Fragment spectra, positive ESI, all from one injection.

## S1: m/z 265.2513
s, >40%	265.2513 [precursor]
m, 10-40%	222.9760	223.9772	224.9780	247.2412 [C18H31+ (loss of H2O)]
w, <10%	95.0853 [C7H11+]	97.1009 [C7H13+]	109.1008 [C8H13+]	111.1165 [C8H15+]	121.1009 [C9H13+]	123.1165 [C9H15+]	135.1163 [C10H15+]	149.1319 [C11H17+]	163.1475 [C12H19+]
-> The ion is C18H33O+. Class: Fatty Acyls. RT = 74.7 min

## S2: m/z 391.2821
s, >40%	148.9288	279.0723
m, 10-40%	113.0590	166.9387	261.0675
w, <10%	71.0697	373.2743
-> Ion formula probably C24H39O4+. A better scan would help confirm this. Some main peaks are unassigned, so the spectrum may be mixed. RT = 74.7 min

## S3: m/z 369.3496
s, >40%	369.3504 [precursor]
m, 10-40%	135.1164 [C10H15+]	147.1163 [C11H15+]	161.1320 [C12H17+]	327.0769
w, <10%	95.0853 [C7H11+]	109.1008 [C8H13+]	149.1319 [C11H17+]	175.1474 [C13H19+]	189.1631 [C14H21+]	203.1786 [C15H23+]	215.1787 [C16H23+]	243.2100 [C18H27+]	259.2411 [C19H31+]
-> The ion is C27H45+. Class: Steroids and steroid derivatives. RT = 74.8 min

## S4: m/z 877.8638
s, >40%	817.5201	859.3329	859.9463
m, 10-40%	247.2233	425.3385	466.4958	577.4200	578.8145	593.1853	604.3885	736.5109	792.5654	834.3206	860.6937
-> Ion formula probably C56H113N2O4+. This ion alone may not settle the call. Some main peaks are unassigned, so the spectrum may be mixed. RT = 74.8 min

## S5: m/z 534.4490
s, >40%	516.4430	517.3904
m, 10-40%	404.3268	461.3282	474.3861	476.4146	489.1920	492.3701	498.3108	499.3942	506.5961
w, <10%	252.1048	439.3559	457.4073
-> Ion formula probably C33H60NO4+. A better scan would help confirm this. Some main peaks are unassigned, so the spectrum may be mixed. RT = 74.9 min

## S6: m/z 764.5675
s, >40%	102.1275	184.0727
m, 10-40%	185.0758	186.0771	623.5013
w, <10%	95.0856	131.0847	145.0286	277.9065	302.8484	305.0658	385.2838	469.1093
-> Low-mass fragments fit 131.0847 C10H11+, 102.1275 C6H16N+, 95.0856 C7H11+. RT = 74.9 min

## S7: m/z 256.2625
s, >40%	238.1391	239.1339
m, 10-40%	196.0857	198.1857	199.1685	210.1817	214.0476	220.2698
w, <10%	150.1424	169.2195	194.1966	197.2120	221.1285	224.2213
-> Ion formula probably C16H34NO+. A better scan would help confirm this. Some main peaks are unassigned, so the spectrum may be mixed. RT = 75.1 min

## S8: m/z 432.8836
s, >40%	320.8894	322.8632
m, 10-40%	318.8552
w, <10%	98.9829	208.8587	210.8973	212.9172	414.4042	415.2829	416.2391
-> Reads as inorganic or metal-containing ion. A better scan would help confirm this. RT = 75.2 min

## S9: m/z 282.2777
s, >40%	282.2783 [precursor]
m, 10-40%	95.0853 [C7H11+]	97.1010 [C7H13+]	111.1166 [C8H15+]	114.0910 [C6H12NO+]	135.1164 [C10H15+]	149.1320 [C11H17+]	247.2412 [C18H31+ (loss of H2O + NH3)]	265.2517 [C18H33O+ (loss of NH3)]
w, <10%	100.0754 [C5H10NO+]	109.1009 [C8H13+]	121.1008 [C9H13+]	128.1066 [C7H14NO+]	163.1476
-> Tentatively the lipid FA 18:1 amide (C18H35NO, [M+H]+). RT = 75.2 min

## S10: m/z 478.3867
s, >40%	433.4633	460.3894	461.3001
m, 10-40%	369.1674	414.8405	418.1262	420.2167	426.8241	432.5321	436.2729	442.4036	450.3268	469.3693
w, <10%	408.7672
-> Ion formula probably C29H52NO4+. Some main peaks are unassigned, so the spectrum may be mixed. RT = 75.2 min

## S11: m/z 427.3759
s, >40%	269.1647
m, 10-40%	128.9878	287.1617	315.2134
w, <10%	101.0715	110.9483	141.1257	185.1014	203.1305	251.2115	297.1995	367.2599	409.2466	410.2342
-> The ion is C26H51O4+. A better scan would help confirm this. Some main peaks are unassigned, so the spectrum may be mixed. RT = 75.3 min

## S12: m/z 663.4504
s, >40%	495.2639 [C30H40O4P+]	551.3269 [C34H48O4P+]
m, 10-40%	439.2022 [C26H32O4P+]	607.3892 [C38H56O4P+ (loss of C4H8)]
w, <10%	663.4528 [precursor]
-> [M+H]+ of C42H63O4P, probably Tris(2,4-di-tert-butylphenyl)phosphate, CC(C)(C)c1ccc(OP(=O)(Oc2ccc(C(C)(C)C)cc2C(C)(C)C)Oc2ccc(C(C)(C)C)cc2C(C)(C)C)c(C(C)(C)C)c1. Class: Organic phosphoric acids and derivatives. RT = 75.3 min.
Possible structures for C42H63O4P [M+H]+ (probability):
0.80 Tris(2,4-di-tert-butylphenyl)phosphate, CC(C)(C)c1ccc(OP(=O)(Oc2ccc(C(C)(C)C)cc2C(C)(C)C)Oc2ccc(C(C)(C)C)cc2C(C)(C)C)c(C(C)(C)C)c1
0.04 tris(3,5-ditert-butylphenyl) phosphate, CC(C)(C)c1cc(OP(=O)(Oc2cc(C(C)(C)C)cc(C(C)(C)C)c2)Oc2cc(C(C)(C)C)cc(C(C)(C)C)c2)cc(C(C)(C)C)c1
0.16 something else

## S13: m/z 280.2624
s, >40%	245.2255 [C18H29+ (loss of H2O + NH3)]	263.2361 [C18H31O+ (loss of NH3)]	280.2624 [precursor]
m, 10-40%	95.0853 [C7H11+]	109.1008 [C8H13+]	123.1164 [C9H15+]	149.1320 [C11H17+]
w, <10%	114.0910 [C6H12NO+]	121.1008 [C9H13+]	128.1066 [C7H14NO+]	135.1164 [C10H15+]	151.1476 [C11H19+]	163.1476 [C12H19+]	165.1632 [C12H21+]
-> Tentatively the lipid FA 18:2 amide (C18H33NO, [M+H]+). RT = 75.4 min

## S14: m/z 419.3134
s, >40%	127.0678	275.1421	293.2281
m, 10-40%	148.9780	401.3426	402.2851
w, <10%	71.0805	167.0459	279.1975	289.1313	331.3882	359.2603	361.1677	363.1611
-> Ion formula probably C26H43O4+. A better scan would help confirm this. Some main peaks are unassigned, so the spectrum may be mixed. RT = 75.4 min

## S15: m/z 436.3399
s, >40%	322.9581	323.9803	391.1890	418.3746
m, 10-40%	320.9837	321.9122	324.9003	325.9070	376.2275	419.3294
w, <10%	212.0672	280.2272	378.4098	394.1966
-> Ion formula probably C26H46NO4+. Some main peaks are unassigned, so the spectrum may be mixed. RT = 75.4 min

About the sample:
Organism: Mus musculus
Acquired on: LTQ Orbitrap Velos
This injection: strain: C57BL/6J; extract: MPLEx chloroform/methanol, lipid phase; material: brain cortex; method: LC-MS/MS lipidomics, positive mode, C18 150 mm; time: 4 days; treatment: wild-type West Nile virus
Dataset: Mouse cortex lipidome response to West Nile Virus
